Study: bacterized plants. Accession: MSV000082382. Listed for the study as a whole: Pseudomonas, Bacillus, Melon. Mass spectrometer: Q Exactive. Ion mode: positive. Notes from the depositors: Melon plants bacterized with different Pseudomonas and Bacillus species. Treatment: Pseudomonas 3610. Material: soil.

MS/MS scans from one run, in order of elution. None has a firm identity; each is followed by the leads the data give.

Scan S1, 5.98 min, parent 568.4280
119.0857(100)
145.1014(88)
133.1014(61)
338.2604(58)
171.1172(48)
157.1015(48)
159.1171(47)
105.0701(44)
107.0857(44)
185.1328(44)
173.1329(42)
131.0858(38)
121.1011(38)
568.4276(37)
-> Fragments with one fitting formula: 173.1329 C13H17+, 171.1172 C13H15+, 159.1171 C12H15+, 157.1015 C12H13+, 145.1014 C11H13+, 133.1014 C10H13+, 131.0858 C10H11+, 119.0857 C9H11+, 107.0857 C8H11+, 105.0701 C8H9+. Ranked ion formulas (unconfirmed): C36H59NO2P+ (100% of fragment height). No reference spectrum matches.

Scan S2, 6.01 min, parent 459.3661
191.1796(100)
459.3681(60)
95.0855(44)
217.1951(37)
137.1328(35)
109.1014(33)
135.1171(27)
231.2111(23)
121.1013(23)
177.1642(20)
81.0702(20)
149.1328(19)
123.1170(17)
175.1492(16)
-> Ranked ion formulas (unconfirmed): C30H51OS+ (100% of fragment height); C26H51O6+ (91% of fragment height); C33H47O+ (94% of fragment height). If C30H51OS+: peaks explained: 231.2111 C17H27+, 217.1951 C16H25+, 191.1796 C14H23+, 177.1642 C13H21+, 175.1492 C13H19+, 149.1328 C11H17+, 137.1328 C10H17+, 135.1171 C10H15+, 123.1170 C9H15+, 109.1014 C8H13+, 95.0855 C7H11+, 81.0702 C6H9+. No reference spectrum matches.

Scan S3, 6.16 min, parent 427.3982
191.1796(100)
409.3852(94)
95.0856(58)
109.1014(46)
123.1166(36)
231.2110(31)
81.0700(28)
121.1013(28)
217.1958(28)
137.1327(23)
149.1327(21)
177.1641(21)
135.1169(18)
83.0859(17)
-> Fragments with one fitting formula: 149.1327 C11H17+, 137.1327 C10H17+, 135.1169 C10H15+, 123.1166 C9H15+, 109.1014 C8H13+, 95.0856 C7H11+, 83.0859 C6H11+, 81.0700 C6H9+. Ranked ion formulas (unconfirmed): C27H55OS+ (97% of fragment height). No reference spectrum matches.

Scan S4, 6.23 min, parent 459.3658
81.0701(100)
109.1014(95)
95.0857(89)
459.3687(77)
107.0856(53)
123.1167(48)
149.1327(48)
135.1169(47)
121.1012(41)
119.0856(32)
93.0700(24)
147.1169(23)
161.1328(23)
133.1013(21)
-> Fragments with one fitting formula: 161.1328 C12H17+, 149.1327 C11H17+, 147.1169 C11H15+, 135.1169 C10H15+, 133.1013 C10H13+, 123.1167 C9H15+, 119.0856 C9H11+, 109.1014 C8H13+, 107.0856 C8H11+, 95.0857 C7H11+, 93.0700 C7H9+, 81.0701 C6H9+. Ranked ion formulas (unconfirmed): C26H51O6+ (100% of fragment height); C33H47O+ (100% of fragment height); C30H51OS+ (100% of fragment height). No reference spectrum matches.

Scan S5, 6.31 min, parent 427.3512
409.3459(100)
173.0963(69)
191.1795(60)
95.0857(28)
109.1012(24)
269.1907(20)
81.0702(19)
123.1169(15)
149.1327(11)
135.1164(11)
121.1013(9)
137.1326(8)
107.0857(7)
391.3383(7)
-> Fragments with one fitting formula: 149.1327 C11H17+, 137.1326 C10H17+, 135.1164 C10H15+, 123.1169 C9H15+, 109.1012 C8H13+, 107.0857 C8H11+, 95.0857 C7H11+, 81.0702 C6H9+. No formula scored well. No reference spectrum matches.

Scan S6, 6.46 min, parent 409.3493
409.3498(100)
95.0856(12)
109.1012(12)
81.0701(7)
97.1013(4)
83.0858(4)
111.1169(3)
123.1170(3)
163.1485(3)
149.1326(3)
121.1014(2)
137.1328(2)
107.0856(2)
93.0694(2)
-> Fragments with one fitting formula: 163.1485 C12H19+, 149.1326 C11H17+, 137.1328 C10H17+, 123.1170 C9H15+, 111.1169 C8H15+, 109.1012 C8H13+, 107.0856 C8H11+, 97.1013 C7H13+, 95.0856 C7H11+, 93.0694 C7H9+, 83.0858 C6H11+, 81.0701 C6H9+. Ranked ion formulas (unconfirmed): C29H45O+ (88% of fragment height). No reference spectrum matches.

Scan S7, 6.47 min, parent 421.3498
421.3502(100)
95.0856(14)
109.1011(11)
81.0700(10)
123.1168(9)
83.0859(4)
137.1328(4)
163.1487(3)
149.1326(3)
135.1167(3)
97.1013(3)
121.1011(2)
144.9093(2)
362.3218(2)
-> Tentative composition C30H45O+. A better scan would help confirm this. Confidence 0.89.
Annotated peaks: 421.3502: C30H45O+ precursor; 163.1487: C12H19+; 149.1326: C11H17+; 137.1328: C10H17+; 135.1167: C10H15+; 123.1168: C9H15+; 109.1011: C8H13+; 97.1013: C7H13+; 95.0856: C7H11+; 83.0859: C6H11+; 81.0700: C6H9+

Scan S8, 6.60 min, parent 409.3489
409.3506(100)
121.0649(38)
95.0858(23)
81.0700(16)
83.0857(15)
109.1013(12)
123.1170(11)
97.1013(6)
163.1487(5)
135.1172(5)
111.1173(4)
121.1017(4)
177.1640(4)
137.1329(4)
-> Ranked ion formulas (unconfirmed): C29H45O+ (85% of fragment height). If C29H45O+: main product ions: 177.1640 C13H21+, 163.1487 C12H19+, 137.1329 C10H17+, 135.1172 C10H15+, 123.1170 C9H15+, 121.0649 C8H9O+, 111.1173 C8H15+, 109.1013 C8H13+, 97.1013 C7H13+, 95.0858 C7H11+, 83.0857 C6H11+, 81.0700 C6H9+. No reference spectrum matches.

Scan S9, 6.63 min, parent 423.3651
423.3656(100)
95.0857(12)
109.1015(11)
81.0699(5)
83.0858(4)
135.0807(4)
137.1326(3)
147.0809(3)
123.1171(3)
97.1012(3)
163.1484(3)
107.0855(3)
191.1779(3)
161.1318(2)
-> Fragments with one fitting formula: 163.1484 C12H19+, 137.1326 C10H17+, 123.1171 C9H15+, 109.1015 C8H13+, 107.0855 C8H11+, 97.1012 C7H13+, 95.0857 C7H11+, 83.0858 C6H11+, 81.0699 C6H9+. Ranked ion formulas (unconfirmed): C30H47O+ (80% of fragment height). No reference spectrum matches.

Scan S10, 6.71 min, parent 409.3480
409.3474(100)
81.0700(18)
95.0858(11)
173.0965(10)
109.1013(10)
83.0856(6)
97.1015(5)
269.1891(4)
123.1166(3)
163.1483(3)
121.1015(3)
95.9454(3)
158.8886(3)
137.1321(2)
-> Ion C29H45O+, likely [M+H]+ of C29H44O; structure open. Likely class: Steroids and steroid derivatives. A better scan would help confirm this. Confidence 0.85.
Structure candidates for C29H44O [M+H]+, most likely first: CCC(C=CC(C)C1CCC2C3CCC4=CC(=O)C=CC4(C)C3CCC12C)C(C)C, p=0.43; CCC(C=CC(C)C1CCC2C3CCC4=CC=CC(=O)C4(C)C3CCC12C)C(C)C, p=0.06; CCC(C=CC(C)C1CCC2C3CC(=O)C4=CC=CCC4(C)C3CCC12C)C(C)C, p=0.03; none of these, p=0.48
Annotated peaks: 409.3474: C29H45O+ precursor; 269.1891: C19H25O+; 173.0965: C12H13O+; 163.1483: C12H19+; 137.1321: C10H17+; 123.1166: C9H15+; 109.1013: C8H13+; 97.1015: C7H13+; 95.0858: C7H11+; 83.0856: C6H11+; 81.0700: C6H9+

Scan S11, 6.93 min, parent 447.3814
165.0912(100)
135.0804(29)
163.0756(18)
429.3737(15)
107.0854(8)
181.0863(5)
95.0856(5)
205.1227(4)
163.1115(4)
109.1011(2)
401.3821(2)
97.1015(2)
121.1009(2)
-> [M+H]+ of C29H50O3; a weak lead is Tocopherylquinone, CC1=C(C)C(=O)C(CCC(C)(O)CCCC(C)CCCC(C)CCCC(C)C)=C(C)C1=O or something close to it. Likely class: Prenol lipids. Confidence 0.51.
Structure candidates for C29H50O3 [M+H]+, most likely first: Tocopherylquinone, CC1=C(C)C(=O)C(CCC(C)(O)CCCC(C)CCCC(C)CCCC(C)C)=C(C)C1=O, p=0.51; CC1=C(C)C(=O)C2(CCC(C)CCCC(C)CCCC(C)CCCC(C)C)OC2(C)C1=O, p=0.06; CC1=C(C)C2=C(CCC(C)(CCCC(C)CCCC(C)CCCC(C)C)O2)C(C)(O)C1=O, p=0.06; Cc1c(O)c(C)c2c(c1CO)OC(C)(CCCC(C)CCCC(C)CCCC(C)C)CC2, p=0.05; CC1=C(C)C(C)(O)C(=O)C2=C1OC(C)(CCCC(C)CCCC(C)CCCC(C)C)CC2, p=0.04; none of these, p=0.28
Annotated peaks: 429.3737: C29H49O2+ loss of H2O; 205.1227: C13H17O2+; 181.0863: C10H13O3+; 165.0912: C10H13O2+; 163.1115: C11H15O+; 163.0756: C10H11O2+; 135.0804: C9H11O+; 107.0854: C8H11+; 95.0856: C7H11+

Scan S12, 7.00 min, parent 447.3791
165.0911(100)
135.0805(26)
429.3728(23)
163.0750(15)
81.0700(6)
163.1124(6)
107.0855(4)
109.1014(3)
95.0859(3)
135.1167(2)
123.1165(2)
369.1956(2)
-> Fragments with one fitting formula: 163.1124 C11H15O+, 81.0700 C6H9+. Ranked ion formulas (unconfirmed): C24H51N2O5+ (80% of fragment height). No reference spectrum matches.

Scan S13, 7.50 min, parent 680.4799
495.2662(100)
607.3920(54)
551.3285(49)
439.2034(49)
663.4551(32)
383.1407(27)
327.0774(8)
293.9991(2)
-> [M+NH4]+ of C42H63O4P, probably Tris(2,4-di-tert-butylphenyl)phosphate, CC(C)(C)c1ccc(OP(=O)(Oc2ccc(C(C)(C)C)cc2C(C)(C)C)Oc2ccc(C(C)(C)C)cc2C(C)(C)C)c(C(C)(C)C)c1. Likely class: Organic phosphoric acids and derivatives. Confidence 0.84.
Structure candidates for C42H63O4P [M+NH4]+, most likely first: Tris(2,4-di-tert-butylphenyl)phosphate, CC(C)(C)c1ccc(OP(=O)(Oc2ccc(C(C)(C)C)cc2C(C)(C)C)Oc2ccc(C(C)(C)C)cc2C(C)(C)C)c(C(C)(C)C)c1, p=0.84; none of these, p=0.16
Annotated peaks: 663.4551: C42H64O4P+ loss of NH3; 607.3920: C38H56O4P+ loss of C4H11N; 551.3285: C34H48O4P+; 495.2662: C30H40O4P+; 439.2034: C26H32O4P+; 383.1407: C22H24O4P+; 327.0774: C18H16O4P+

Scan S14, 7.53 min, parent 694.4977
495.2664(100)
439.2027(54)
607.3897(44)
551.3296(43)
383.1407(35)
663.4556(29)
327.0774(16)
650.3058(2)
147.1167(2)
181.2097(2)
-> Precursor loses CH5N to 663.4556. Ranked ion formulas (unconfirmed): C43H69NO4P+ (92% of fragment height). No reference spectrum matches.

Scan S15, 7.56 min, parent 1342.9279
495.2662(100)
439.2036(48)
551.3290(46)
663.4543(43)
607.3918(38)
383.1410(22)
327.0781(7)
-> [2M+NH4]+ of C42H63O4P; best candidate, uncertain: Tris(2,4-di-tert-butylphenyl)phosphate, CC(C)(C)c1ccc(OP(=O)(Oc2ccc(C(C)(C)C)cc2C(C)(C)C)Oc2ccc(C(C)(C)C)cc2C(C)(C)C)c(C(C)(C)C)c1. This ion alone may not settle the call. Confidence 0.63.

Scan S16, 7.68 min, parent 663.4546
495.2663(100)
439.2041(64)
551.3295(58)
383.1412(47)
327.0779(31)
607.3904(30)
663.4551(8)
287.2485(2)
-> [M+H]+ of C42H63O4P, probably Tris(2,4-di-tert-butylphenyl)phosphate, CC(C)(C)c1ccc(OP(=O)(Oc2ccc(C(C)(C)C)cc2C(C)(C)C)Oc2ccc(C(C)(C)C)cc2C(C)(C)C)c(C(C)(C)C)c1. Likely class: Organic phosphoric acids and derivatives. Confidence 0.77.
Structure candidates for C42H63O4P [M+H]+, most likely first: Tris(2,4-di-tert-butylphenyl)phosphate, CC(C)(C)c1ccc(OP(=O)(Oc2ccc(C(C)(C)C)cc2C(C)(C)C)Oc2ccc(C(C)(C)C)cc2C(C)(C)C)c(C(C)(C)C)c1, p=0.77; tris(3,5-ditert-butylphenyl) phosphate, CC(C)(C)c1cc(OP(=O)(Oc2cc(C(C)(C)C)cc(C(C)(C)C)c2)Oc2cc(C(C)(C)C)cc(C(C)(C)C)c2)cc(C(C)(C)C)c1, p=0.04; none of these, p=0.19
Annotated peaks: 663.4551: C42H64O4P+ precursor; 607.3904: C38H56O4P+ loss of C4H8; 551.3295: C34H48O4P+; 495.2663: C30H40O4P+; 439.2041: C26H32O4P+; 383.1412: C22H24O4P+; 327.0779: C18H16O4P+

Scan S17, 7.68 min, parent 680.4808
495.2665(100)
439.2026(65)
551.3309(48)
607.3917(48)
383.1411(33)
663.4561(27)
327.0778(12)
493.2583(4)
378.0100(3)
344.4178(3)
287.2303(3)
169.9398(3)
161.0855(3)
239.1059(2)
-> [M+NH4]+ of C42H63O4P, probably Tris(2,4-di-tert-butylphenyl)phosphate, CC(C)(C)c1ccc(OP(=O)(Oc2ccc(C(C)(C)C)cc2C(C)(C)C)Oc2ccc(C(C)(C)C)cc2C(C)(C)C)c(C(C)(C)C)c1. Likely class: Organic phosphoric acids and derivatives. Confidence 0.84.
Structure candidates for C42H63O4P [M+NH4]+, most likely first: Tris(2,4-di-tert-butylphenyl)phosphate, CC(C)(C)c1ccc(OP(=O)(Oc2ccc(C(C)(C)C)cc2C(C)(C)C)Oc2ccc(C(C)(C)C)cc2C(C)(C)C)c(C(C)(C)C)c1, p=0.84; none of these, p=0.16
Annotated peaks: 663.4561: C42H64O4P+ loss of NH3; 607.3917: C38H56O4P+ loss of C4H11N; 551.3309: C34H48O4P+; 495.2665: C30H40O4P+; 439.2026: C26H32O4P+; 383.1411: C22H24O4P+; 327.0778: C18H16O4P+

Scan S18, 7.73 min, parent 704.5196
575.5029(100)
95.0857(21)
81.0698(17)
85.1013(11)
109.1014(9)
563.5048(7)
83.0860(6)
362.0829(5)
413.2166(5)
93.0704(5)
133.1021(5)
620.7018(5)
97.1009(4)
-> [M+NH4]+ of C38H71O8P; a weak lead is CCCCCC=CCC=CCCCCCCCC(=O)OC(COC(=O)CCCCCCCCCCCCCCC)COP(=O)(O)OC or something close to it. Likely class: Glycerophospholipids. Confidence 0.53.
Structure candidates for C38H71O8P [M+NH4]+, most likely first: CCCCCC=CCC=CCCCCCCCC(=O)OC(COC(=O)CCCCCCCCCCCCCCC)COP(=O)(O)OC, p=0.53; CCCCCC=CCC=CCCCCCCCC(=O)OCC(COP(=O)(O)OC)OC(=O)CCCCCCCCCCCCCCC (in silico), p=0.04; CCCCCC=CCCCCCCCC(=O)OCC(COP(=O)(O)OC)OC(=O)CCCCCCCC=CCCCCCCCCC, p=0.03; none of these, p=0.40
Annotated peaks: 575.5029: C37H67O4+; 563.5048: C36H67O4+; 133.1021: C10H13+; 109.1014: C8H13+; 97.1009: C7H13+; 95.0857: C7H11+; 93.0704: C7H9+; 85.1013: C6H13+; 83.0860: C6H11+; 81.0698: C6H9+

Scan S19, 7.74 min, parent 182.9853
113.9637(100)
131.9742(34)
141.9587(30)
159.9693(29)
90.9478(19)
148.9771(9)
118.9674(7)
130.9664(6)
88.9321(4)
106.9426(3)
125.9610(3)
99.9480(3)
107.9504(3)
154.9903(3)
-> Likely inorganic or metal-containing ion. Confidence 0.80.

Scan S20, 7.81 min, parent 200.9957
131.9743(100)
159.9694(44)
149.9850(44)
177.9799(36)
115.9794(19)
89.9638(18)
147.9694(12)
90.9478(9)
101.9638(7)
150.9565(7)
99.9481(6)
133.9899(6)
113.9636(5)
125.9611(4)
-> Likely inorganic or metal-containing ion. Confidence 0.80.

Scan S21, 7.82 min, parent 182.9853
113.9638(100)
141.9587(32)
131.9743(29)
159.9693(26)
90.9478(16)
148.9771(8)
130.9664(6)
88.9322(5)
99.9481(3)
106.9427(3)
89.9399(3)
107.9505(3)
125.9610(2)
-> Likely inorganic or metal-containing ion. Confidence 0.80.

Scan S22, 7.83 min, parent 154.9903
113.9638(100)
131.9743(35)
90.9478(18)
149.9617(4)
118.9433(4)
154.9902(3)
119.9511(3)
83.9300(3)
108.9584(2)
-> Likely inorganic or metal-containing ion. Confidence 0.80.

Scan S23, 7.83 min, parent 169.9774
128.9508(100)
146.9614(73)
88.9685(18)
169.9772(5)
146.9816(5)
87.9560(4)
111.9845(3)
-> Likely inorganic or metal-containing ion. Confidence 0.80.

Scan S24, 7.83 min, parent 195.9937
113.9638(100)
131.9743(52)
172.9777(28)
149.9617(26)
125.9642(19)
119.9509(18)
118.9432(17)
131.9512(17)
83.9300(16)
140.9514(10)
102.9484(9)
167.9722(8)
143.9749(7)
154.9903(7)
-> Likely inorganic or metal-containing ion. Confidence 0.80.

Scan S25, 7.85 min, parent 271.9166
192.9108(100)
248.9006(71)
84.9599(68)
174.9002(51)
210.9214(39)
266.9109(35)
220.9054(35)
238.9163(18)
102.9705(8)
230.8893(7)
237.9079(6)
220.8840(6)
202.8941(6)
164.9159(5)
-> Likely inorganic or metal-containing ion. Confidence 0.80.

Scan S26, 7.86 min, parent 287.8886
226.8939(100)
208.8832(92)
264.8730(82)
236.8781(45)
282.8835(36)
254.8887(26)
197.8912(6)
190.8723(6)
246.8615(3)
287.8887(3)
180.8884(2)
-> Likely inorganic or metal-containing ion. Confidence 0.80.

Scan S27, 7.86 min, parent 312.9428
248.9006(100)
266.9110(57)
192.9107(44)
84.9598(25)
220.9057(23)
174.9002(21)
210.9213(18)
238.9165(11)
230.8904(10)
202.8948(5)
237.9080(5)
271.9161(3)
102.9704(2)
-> Likely inorganic or metal-containing ion. Confidence 0.80.

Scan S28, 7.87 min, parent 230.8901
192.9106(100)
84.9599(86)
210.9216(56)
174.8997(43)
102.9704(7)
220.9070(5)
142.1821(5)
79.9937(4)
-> Likely inorganic or metal-containing ion. Confidence 0.80.

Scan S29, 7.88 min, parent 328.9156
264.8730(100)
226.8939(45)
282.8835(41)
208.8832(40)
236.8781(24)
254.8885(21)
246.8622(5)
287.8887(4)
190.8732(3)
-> Likely inorganic or metal-containing ion. Confidence 0.80.
